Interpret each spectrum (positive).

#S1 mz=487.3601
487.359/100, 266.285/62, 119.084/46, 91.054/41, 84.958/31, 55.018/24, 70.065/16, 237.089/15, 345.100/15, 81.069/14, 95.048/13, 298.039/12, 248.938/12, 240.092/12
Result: Low-mass fragments fit 91.054 C7H7+, 81.069 C6H9+, 70.065 C4H8N+, 55.018 C3H3O+. Possible markers: 91.054 (benzyl or tropylium), 70.065 (proline immonium). Formula: undetermined. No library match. Retention 840 s.

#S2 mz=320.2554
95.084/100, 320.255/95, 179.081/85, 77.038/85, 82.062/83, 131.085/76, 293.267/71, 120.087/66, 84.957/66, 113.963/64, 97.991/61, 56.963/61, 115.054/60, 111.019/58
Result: Ion formula C18H35NNaO2+; adduct and structure open. Another ion of the same compound would help confirm this. Some main peaks are unassigned, so the spectrum may be mixed. Retention 802 s.

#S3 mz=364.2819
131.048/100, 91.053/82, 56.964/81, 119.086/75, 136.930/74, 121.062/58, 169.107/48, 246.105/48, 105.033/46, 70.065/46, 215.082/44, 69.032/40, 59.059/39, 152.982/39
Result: Low-mass fragments fit 169.107 C7H13N4O+, 119.086 C9H11+, 91.053 C7H7+, 70.065 C4H8N+. Possible markers: 91.053 (benzyl or tropylium), 70.065 (proline immonium). Formula: undetermined. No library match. Retention 796 s.

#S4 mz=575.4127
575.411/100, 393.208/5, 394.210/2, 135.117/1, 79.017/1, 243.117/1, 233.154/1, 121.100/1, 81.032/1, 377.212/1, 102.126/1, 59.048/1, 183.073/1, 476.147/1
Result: Tentative composition C29H60NaO9+. A better scan would help confirm this. Retention 831 s.
Assigned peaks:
- m/z 79.017 C5H3O+
- m/z 81.032 C3H6NaO+
- m/z 135.117 C10H15+
- m/z 233.154 C15H21O2+
- m/z 393.208 C16H34NaO9+
- m/z 575.411 C29H60NaO9+ (precursor)

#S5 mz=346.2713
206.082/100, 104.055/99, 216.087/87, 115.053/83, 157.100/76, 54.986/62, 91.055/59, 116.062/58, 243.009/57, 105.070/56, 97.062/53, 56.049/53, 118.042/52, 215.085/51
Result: Ion formula C20H37NNaO2+; adduct and structure open. Another ion of the same compound would help confirm this. Some main peaks are unassigned, so the spectrum may be mixed. Retention 837 s.

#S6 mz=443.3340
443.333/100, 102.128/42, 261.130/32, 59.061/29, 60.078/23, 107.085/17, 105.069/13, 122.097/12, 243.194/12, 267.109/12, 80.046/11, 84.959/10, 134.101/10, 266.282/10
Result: Low-mass fragments fit 122.097 C8H12N+, 107.085 C8H11+, 102.128 C6H16N+, 59.061 C2H7N2+. Formula: undetermined. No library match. Retention 839 s.

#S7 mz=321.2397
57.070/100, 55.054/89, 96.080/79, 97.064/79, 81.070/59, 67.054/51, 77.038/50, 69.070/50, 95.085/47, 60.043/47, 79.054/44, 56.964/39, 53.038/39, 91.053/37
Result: Tentative composition C18H34NaO3+. The call may need more than this one scan. Retention 793 s.

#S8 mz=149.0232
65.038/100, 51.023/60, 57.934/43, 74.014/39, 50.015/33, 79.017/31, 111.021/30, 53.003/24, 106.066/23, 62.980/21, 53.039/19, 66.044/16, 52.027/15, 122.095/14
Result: Ion formula C8H5O3+; adduct and structure open. Retention 799 s.

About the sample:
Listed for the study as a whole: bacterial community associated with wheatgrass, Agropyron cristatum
Acquired on: Agilent iFunnel 6550 Q-ToF LC/MS System
Study design: Time-course study of the metabolic stability of control and wheatgrass-associated mixed microbial cultures.
Material: mixed microbial culture
Study: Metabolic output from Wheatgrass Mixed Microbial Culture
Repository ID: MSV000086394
